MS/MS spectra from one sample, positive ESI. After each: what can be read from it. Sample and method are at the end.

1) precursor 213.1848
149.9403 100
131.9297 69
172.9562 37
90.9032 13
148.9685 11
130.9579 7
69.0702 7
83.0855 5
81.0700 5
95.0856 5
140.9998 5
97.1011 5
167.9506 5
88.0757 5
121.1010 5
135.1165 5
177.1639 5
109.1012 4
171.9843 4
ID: Reads as inorganic or metal-containing ion. (p = 0.80). RT = 302 s

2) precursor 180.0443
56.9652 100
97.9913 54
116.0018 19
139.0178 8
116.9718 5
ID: Probably not a sample metabolite as such: calcium adduct ion, CaC6H10N3O+. (p = 0.94). RT = 303 s

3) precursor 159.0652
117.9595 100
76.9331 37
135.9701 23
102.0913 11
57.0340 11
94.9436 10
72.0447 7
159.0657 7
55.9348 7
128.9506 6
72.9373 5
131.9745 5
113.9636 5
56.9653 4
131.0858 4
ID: Best ion formula, uncertain: C7H11O4+. A better scan would help confirm this. Much of the strong signal is not assigned to this ion. RT = 303 s

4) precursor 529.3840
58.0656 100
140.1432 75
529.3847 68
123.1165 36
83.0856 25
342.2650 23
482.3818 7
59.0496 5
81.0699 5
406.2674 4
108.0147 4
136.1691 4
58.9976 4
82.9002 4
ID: Likely formula C28H52N2O7 ([M+H]+, ion C28H53N2O7+). (p = 0.85). RT = 304 s.
Peaks: 58.0656 C3H8N+ | 59.0496 C3H7O+ | 81.0699 C6H9+ | 83.0856 C6H11+ | 123.1165 C9H15+ | 140.1432 C9H18N+ | 342.2650 C19H36NO4+ | 529.3847 C28H53N2O7+ precursor

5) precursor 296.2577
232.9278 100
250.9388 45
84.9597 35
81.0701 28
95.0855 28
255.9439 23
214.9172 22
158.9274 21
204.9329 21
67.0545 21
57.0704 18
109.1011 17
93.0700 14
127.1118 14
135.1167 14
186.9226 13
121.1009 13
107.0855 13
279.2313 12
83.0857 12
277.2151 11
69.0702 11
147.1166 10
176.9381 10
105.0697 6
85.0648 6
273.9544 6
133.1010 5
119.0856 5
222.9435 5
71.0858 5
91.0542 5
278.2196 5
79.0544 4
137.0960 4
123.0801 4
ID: Ion formula C18H34NO2+; adduct and structure open. A better scan would help confirm this. Much of the strong signal is not assigned to this ion. RT = 304 s

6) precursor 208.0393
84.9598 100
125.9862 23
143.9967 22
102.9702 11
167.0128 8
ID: Probably not a sample metabolite as such: calcium adduct ion, CaC7H10N3O2+. (p = 0.80). RT = 305 s

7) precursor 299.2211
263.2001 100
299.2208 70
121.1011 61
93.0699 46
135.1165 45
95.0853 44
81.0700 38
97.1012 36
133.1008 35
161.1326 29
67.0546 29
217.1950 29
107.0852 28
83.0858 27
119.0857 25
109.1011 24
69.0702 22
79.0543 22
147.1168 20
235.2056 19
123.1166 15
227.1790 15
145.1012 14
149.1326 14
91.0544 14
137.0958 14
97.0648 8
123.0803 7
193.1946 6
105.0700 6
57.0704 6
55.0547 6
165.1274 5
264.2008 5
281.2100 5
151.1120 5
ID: Ion formula C17H31O4+; adduct and structure open. (p = 1.00). RT = 305 s.
Peaks: 55.0547 C4H7+ | 57.0704 C4H9+ | 67.0546 C5H7+ | 69.0702 C5H9+ | 79.0543 C6H7+ | 81.0700 C6H9+ | 83.0858 C6H11+ | 91.0544 C7H7+ | 93.0699 C7H9+ | 95.0853 C7H11+ | 97.0648 C6H9O+ | 97.1012 C7H13+ | 105.0700 C8H9+ | 107.0852 C8H11+ | 109.1011 C8H13+ | 119.0857 C9H11+ | 121.1011 C9H13+ | 123.0803 C8H11O+ | 123.1166 C9H15+ | 133.1008 C10H13+ | 135.1165 C10H15+ | 137.0958 C9H13O+ | 145.1012 C11H13+ | 147.1168 C11H15+ | 149.1326 C11H17+ | 151.1120 C10H15O+ | 161.1326 C12H17+ | 165.1274 C11H17O+ | 193.1946 C14H25+ | 217.1950 C16H25+ (loss of CH6O4) | 227.1790 C17H23+ (loss of H8O4) | 235.2056 C16H27O+ (loss of CH2O2 + H2O) | 263.2001 C17H27O2+ (loss of 2 H2O) | 281.2100 C17H29O3+ (loss of H2O) | 299.2208 C17H31O4+ precursor

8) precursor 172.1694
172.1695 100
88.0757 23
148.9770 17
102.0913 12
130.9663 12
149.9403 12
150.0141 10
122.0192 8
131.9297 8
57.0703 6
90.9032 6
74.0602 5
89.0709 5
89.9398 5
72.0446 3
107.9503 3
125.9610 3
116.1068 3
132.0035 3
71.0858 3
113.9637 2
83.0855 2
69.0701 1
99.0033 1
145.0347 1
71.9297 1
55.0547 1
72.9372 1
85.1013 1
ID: Likely formula C10H21NO ([M+H]+, ion C10H22NO+). RT = 306 s

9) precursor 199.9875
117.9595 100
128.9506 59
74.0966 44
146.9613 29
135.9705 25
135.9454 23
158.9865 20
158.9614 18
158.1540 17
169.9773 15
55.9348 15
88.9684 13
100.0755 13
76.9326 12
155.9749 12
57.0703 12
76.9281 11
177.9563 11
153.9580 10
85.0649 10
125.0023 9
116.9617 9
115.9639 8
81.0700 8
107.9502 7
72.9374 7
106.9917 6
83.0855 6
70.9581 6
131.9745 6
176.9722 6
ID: Reads as inorganic or metal-containing ion. (p = 0.80). RT = 306 s

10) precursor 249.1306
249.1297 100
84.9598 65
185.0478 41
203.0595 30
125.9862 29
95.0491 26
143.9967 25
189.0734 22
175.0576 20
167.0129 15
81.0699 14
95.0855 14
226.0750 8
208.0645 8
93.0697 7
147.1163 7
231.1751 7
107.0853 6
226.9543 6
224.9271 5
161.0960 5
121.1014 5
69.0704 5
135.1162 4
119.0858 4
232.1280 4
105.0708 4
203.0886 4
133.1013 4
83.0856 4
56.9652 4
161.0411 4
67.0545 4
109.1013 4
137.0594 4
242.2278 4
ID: Ion formula C15H21OS+; adduct and structure open. A better scan would help confirm this. RT = 306 s

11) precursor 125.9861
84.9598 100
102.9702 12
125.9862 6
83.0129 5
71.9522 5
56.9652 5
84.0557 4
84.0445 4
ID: Probably not a sample metabolite as such: calcium adduct ion, CaC3H4NO2+. (p = 0.65). RT = 308 s

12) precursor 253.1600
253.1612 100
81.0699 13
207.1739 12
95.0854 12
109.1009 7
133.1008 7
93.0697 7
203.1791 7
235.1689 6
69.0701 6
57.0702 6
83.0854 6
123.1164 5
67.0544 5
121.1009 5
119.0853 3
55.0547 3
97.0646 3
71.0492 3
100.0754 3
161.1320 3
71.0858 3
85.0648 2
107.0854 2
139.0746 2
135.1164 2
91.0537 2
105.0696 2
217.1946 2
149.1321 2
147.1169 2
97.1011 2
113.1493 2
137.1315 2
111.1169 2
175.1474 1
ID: Small ions: 161.1320 C12H17+, 149.1321 C11H17+, 147.1169 C11H15+, 135.1164 C10H15+, 133.1008 C10H13+, 123.1164 C9H15+, 121.1009 C9H13+, 119.0853 C9H11+, 109.1009 C8H13+, 107.0854 C8H11+, 105.0696 C8H9+, 97.1011 C7H13+, 97.0646 C6H9O+, 95.0854 C7H11+, 93.0697 C7H9+, 91.0537 C7H7+, 83.0854 C6H11+, 81.0699 C6H9+, 71.0858 C5H11+, 71.0492 C4H7O+, 69.0701 C5H9+, 67.0544 C5H7+, 57.0702 C4H9+, 55.0547 C4H7+. Commonly read as 91.0537 (benzyl or tropylium), though other structures fit. No confident formula. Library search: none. RT = 309 s

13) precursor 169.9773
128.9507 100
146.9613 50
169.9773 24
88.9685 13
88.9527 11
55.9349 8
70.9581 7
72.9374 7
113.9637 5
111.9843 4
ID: Reads as inorganic or metal-containing ion. (p = 0.80). RT = 310 s

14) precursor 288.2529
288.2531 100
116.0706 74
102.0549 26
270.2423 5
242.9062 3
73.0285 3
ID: Tentatively 2-(dodecylamino)-3-hydroxybutanoic acid, CCCCCCCCCCCCNC(C(=O)O)C(C)O or a related isomer (C16H33NO3, [M+H]+). (p = 0.68). RT = 310 s.
Peaks: 73.0285 C3H5O2+ | 102.0549 C4H8NO2+ | 116.0706 C5H10NO2+ | 270.2423 C16H32NO2+ (loss of H2O) | 288.2531 C16H34NO3+ precursor
Possible structures for C16H33NO3 [M+H]+ (probability): 2-(dodecylamino)-3-hydroxybutanoic acid, CCCCCCCCCCCCNC(C(=O)O)C(C)O: 68% | 4-[dodecyl(hydroxy)amino]butanoic acid, CCCCCCCCCCCCN(O)CCCC(=O)O: 3% | CCCCCCCCCCCCCNC(CO)C(=O)O: 3% | other: 26%

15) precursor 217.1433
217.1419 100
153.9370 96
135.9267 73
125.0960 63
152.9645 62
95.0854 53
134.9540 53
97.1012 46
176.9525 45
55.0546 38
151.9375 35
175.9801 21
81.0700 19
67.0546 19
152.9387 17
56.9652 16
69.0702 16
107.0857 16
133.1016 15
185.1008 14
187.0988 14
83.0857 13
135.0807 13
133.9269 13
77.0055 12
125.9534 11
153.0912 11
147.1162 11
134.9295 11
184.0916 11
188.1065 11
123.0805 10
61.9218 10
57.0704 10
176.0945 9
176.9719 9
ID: Best ion formula, uncertain: C11H21O4+. RT = 312 s

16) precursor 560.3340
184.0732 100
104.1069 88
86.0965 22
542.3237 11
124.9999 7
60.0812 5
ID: Likely formula C28H50NO8P ([M+H]+, ion C28H51NO8P+). Class: Glycerophospholipids. (p = 0.98). RT = 313 s.
Peaks: 60.0812 C3H10N+ | 86.0965 C5H12N+ | 104.1069 C5H14NO+ | 124.9999 C2H6O4P+ | 184.0732 C5H15NO4P+ | 542.3237 C28H49NO7P+ (loss of H2O)

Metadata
Organism or sample type: Mus musculus
Mass spectrometer: Q Exactive
Study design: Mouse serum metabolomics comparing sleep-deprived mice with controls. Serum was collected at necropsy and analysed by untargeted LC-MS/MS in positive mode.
This injection: material: serum; treatment: control (no sleep deprivation); method: C18 reverse phase, positive mode, Q Exactive; health: healthy; extract: methanol-water (4:1); strain: C57BL/6N
Study: ONR Primary - plasma
Keywords: sleep, GNPS, plasma, metabolomics
